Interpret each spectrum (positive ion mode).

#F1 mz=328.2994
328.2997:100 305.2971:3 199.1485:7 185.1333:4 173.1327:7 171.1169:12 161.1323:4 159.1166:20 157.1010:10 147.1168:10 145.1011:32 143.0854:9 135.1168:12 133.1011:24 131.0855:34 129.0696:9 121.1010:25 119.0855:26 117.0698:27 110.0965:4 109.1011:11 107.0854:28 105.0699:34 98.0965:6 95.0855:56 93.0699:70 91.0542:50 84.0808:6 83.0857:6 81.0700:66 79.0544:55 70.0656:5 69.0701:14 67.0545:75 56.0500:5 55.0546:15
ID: Ranked ion formulas (unconfirmed): C23H38N+, score 0.87. Assuming C23H38N+: fragments: 199.1485 C15H19+, 185.1333 C14H17+, 173.1327 C13H17+, 171.1169 C13H15+, 161.1323 C12H17+, 159.1166 C12H15+, 157.1010 C12H13+, 147.1168 C11H15+, 145.1011 C11H13+, 143.0854 C11H11+, 135.1168 C10H15+, 133.1011 C10H13+, 131.0855 C10H11+, 129.0696 C10H9+, 119.0855 C9H11+, 117.0698 C9H9+, 110.0965 C7H12N+, 109.1011 C8H13+, 107.0854 C8H11+, 105.0699 C8H9+, 98.0965 C6H12N+, 95.0855 C7H11+, 93.0699 C7H9+, 91.0542 C7H7+, 84.0808 C5H10N+, 83.0857 C6H11+, 81.0700 C6H9+, 79.0544 C6H7+, 70.0656 C4H8N+, 69.0701 C5H9+, 67.0545 C5H7+, 56.0500 C3H6N+, 55.0546 C4H7+. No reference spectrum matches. RT 267 s.

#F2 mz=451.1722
392.1239:52[C21H21NaO6+•] 366.1439:6 270.0870:42[C14H15NaO4+•] 60.0561:100
ID: Ion formula probably C24H28NaO7+. Another ion of the same compound would help confirm this. Estimated probability 0.63. RT 270 s.

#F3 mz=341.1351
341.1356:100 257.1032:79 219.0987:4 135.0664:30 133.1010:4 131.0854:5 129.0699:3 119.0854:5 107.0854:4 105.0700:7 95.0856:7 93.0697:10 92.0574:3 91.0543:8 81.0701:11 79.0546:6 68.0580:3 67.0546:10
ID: Small ions: 135.0664 C6H7N4+, 131.0854 C10H11+, 119.0854 C9H11+, 107.0854 C8H11+, 105.0700 C8H9+, 95.0856 C7H11+, 93.0697 C7H9+, 91.0543 C7H7+, 81.0701 C6H9+, 79.0546 C6H7+, 67.0546 C5H7+. No formula scored well. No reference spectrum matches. RT 265 s.

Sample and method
Source given for the study: environmental samples
Mass spectrometer: Q Exactive
Preparation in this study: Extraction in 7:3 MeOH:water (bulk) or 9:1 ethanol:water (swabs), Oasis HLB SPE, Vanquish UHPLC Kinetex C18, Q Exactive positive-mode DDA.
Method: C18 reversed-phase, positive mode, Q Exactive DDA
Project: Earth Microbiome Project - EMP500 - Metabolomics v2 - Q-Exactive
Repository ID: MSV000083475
